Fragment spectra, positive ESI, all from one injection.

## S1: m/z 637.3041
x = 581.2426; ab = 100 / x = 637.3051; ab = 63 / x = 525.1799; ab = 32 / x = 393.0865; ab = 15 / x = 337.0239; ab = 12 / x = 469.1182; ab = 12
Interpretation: Ion formula probably C33H51O8P2+. Another ion of the same compound would help confirm this. Elutes at 160 s.
Peak assignments: 637.3051 C33H51O8P2+ (precursor) | 581.2426 C29H43O8P2+ | 525.1799 C25H35O8P2+ | 469.1182 C21H27O8P2+ | 393.0865 C15H23O8P2+

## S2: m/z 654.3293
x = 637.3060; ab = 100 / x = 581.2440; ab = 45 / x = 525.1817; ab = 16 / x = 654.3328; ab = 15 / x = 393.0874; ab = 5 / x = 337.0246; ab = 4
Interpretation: [M+NH4]+ of C33H50O8P2; best candidate, uncertain: CC(C)(C)c1ccc(OP2(=O)OCC3(CO2)COP(=O)(Oc2ccc(C(C)(C)C)cc2C(C)(C)C)OC3)c(C(C)(C)C)c1. Elutes at 163 s.
Chance of each structure for C33H50O8P2 [M+NH4]+: CC(C)(C)c1ccc(OP2(=O)OCC3(CO2)COP(=O)(Oc2ccc(C(C)(C)C)cc2C(C)(C)C)OC3)c(C(C)(C)C)c1 (0.63) | none of these (0.37)
Peak assignments: 654.3328 C33H54NO8P2+ (precursor) | 637.3060 C33H51O8P2+ | 581.2440 C29H43O8P2+ | 525.1817 C25H35O8P2+ | 393.0874 C15H23O8P2+

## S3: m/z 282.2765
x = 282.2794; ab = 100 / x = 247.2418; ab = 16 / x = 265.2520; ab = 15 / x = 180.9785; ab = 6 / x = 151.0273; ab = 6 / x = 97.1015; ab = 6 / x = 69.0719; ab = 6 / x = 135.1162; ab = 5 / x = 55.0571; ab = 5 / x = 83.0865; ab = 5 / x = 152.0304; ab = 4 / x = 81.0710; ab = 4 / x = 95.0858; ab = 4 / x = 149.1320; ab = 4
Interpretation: Ion formula probably C18H36NO+. Elutes at 165 s.
Peak assignments: 282.2794 C18H36NO+ (precursor) | 265.2520 C18H33O+ | 247.2418 C18H31+ | 149.1320 C11H17+ | 135.1162 C10H15+ | 97.1015 C7H13+ | 95.0858 C7H11+ | 83.0865 C6H11+ | 81.0710 C6H9+

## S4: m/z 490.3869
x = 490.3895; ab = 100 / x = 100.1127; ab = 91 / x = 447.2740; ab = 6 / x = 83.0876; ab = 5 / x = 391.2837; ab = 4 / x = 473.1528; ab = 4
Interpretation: C30H52NO4+; most likely C30H51NO4 as [M+H]+. No structure assigned. Elutes at 170 s.
Peak assignments: 490.3895 C30H52NO4+ (precursor) | 391.2837 C24H39O4+ | 100.1127 C6H14N+

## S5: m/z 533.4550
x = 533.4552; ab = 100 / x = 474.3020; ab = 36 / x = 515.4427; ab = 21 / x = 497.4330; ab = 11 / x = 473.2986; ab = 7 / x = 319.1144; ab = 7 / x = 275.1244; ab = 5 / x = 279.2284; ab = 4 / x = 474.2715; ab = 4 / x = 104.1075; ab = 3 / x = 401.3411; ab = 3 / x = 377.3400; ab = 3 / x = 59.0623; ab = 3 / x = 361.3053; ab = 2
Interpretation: Ion formula probably C34H61O4+. Elutes at 174 s.

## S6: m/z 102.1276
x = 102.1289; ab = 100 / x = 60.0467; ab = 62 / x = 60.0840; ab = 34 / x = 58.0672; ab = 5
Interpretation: Ion formula probably C6H16N+. Elutes at 174 s.

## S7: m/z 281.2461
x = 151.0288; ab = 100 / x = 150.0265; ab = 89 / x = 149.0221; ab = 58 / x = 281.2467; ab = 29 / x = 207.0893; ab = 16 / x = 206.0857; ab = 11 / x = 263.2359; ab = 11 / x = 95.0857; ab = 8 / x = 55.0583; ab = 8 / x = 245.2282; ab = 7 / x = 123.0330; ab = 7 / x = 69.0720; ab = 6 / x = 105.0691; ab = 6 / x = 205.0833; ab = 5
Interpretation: Ion formula probably C18H33O2+. A better scan would help confirm this. Much of the strong signal is not assigned to this ion. Elutes at 175 s.

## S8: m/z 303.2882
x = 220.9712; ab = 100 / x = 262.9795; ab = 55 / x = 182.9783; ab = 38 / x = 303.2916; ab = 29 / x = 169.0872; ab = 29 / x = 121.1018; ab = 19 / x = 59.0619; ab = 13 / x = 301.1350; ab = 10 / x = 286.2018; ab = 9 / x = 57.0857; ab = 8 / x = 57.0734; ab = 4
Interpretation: Ion formula probably C18H39O3+. A better scan would help confirm this. Elutes at 175 s.

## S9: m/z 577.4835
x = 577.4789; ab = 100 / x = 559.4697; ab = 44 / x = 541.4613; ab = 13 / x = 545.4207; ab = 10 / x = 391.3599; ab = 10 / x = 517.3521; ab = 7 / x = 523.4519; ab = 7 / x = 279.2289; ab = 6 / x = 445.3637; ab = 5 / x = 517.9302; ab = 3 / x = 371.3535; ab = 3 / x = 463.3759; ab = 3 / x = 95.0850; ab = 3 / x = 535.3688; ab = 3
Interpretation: C36H65O5+; most likely C36H64O5 as [M+H]+. No structure assigned. Elutes at 176 s.
Peak assignments: 577.4789 C36H65O5+ (precursor) | 559.4697 C36H63O4+ | 541.4613 C36H61O3+ | 523.4519 C36H59O2+ | 463.3759 C29H51O4+ | 371.3535 C23H47O3+ | 95.0850 C7H11+

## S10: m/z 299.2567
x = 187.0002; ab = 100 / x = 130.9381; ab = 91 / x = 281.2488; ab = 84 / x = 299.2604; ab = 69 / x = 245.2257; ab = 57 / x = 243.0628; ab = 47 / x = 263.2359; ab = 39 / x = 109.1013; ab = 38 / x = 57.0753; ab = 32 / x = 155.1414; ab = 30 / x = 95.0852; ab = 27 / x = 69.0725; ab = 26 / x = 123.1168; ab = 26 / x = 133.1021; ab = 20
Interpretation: Mass differences fit 2 H2O to 263.2359, 3 H2O to 245.2257. Fragments with one fitting formula: 123.1168 C9H15+, 109.1013 C8H13+, 95.0852 C7H11+. Elutes at 177 s.

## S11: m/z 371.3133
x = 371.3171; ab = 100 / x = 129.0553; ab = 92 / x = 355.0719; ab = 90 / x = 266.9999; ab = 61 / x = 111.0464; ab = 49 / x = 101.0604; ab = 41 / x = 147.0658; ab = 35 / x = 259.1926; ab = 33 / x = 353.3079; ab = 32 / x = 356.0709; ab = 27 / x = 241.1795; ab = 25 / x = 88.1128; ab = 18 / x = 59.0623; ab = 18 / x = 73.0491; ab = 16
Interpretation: C22H43O4+; most likely C22H42O4 as [M+H]+. No structure assigned. Elutes at 177 s.

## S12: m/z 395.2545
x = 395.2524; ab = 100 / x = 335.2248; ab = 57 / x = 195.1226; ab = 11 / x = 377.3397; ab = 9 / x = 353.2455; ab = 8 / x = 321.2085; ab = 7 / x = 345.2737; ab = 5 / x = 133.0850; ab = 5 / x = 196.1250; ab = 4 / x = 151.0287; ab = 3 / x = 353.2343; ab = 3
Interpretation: Ion formula probably C21H40KO4+. Another ion of the same compound would help confirm this. Elutes at 178 s.

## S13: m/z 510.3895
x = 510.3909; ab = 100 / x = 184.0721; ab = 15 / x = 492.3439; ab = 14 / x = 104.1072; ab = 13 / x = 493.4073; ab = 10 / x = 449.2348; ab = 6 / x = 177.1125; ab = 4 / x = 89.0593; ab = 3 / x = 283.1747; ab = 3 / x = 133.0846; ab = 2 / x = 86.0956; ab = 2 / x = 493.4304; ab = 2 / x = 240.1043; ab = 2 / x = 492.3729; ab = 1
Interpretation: A weak lead: LPC O-18:0, C26H56NO6P, [M+H]+. Elutes at 178 s.

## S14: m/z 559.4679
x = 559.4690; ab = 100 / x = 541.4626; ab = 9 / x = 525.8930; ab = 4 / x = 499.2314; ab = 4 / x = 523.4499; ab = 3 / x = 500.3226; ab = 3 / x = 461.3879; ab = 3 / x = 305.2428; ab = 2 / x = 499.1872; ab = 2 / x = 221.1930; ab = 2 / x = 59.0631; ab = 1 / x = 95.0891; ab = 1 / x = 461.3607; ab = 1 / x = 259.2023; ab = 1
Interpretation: Ion formula probably C36H63O4+. A better scan would help confirm this. Elutes at 179 s.

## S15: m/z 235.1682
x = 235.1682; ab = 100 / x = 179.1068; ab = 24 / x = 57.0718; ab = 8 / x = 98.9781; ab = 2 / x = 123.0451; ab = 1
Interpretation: Tentatively 3,5-Ditert-butyl-4-hydroxybenzaldehyde, CC(C)(C)c1cc(C=O)cc(C(C)(C)C)c1O or a related isomer (C15H22O2, [M+H]+). Elutes at 180 s.
Chance of each structure for C15H22O2 [M+H]+: 3,5-Ditert-butyl-4-hydroxybenzaldehyde, CC(C)(C)c1cc(C=O)cc(C(C)(C)C)c1O (0.49) | 3,5-Di-tert-butylsalicylaldehyde, CC(C)(C)c1cc(C=O)c(O)c(C(C)(C)C)c1 (0.06) | none of these (0.45)
Peak assignments: 235.1682 C15H23O2+ (precursor) | 179.1068 C11H15O2+ | 123.0451 C7H7O2+

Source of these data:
Species: Homo sapiens
Preparation in this study: Serum lipid extraction.
Method: LC-QTOF positive mode
Clinical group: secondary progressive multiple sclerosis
Material: serum
Data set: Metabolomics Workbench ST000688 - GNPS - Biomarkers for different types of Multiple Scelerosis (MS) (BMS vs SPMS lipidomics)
Keywords: Metabolomics Workbench, ST000688, MS analysis
